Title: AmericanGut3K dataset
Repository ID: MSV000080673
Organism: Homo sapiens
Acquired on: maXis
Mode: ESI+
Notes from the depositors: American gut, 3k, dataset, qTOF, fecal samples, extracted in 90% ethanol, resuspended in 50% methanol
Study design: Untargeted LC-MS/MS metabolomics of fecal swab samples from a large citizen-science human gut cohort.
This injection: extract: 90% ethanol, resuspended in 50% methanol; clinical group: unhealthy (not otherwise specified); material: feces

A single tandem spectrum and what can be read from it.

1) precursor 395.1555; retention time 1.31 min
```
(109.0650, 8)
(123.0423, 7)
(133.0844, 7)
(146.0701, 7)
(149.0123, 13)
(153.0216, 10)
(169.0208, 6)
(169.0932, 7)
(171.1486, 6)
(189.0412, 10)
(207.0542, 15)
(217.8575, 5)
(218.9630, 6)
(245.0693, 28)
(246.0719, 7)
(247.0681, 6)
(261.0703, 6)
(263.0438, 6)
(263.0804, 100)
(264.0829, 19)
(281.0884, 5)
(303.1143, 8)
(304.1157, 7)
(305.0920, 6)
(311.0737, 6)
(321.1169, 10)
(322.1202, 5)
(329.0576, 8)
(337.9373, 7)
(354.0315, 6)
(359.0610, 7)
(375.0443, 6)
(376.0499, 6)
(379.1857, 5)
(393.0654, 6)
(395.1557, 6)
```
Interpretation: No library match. No formula scored well. Low-mass fragments fit 171.1486 C9H19N2O+, 109.0650 C7H9O+.
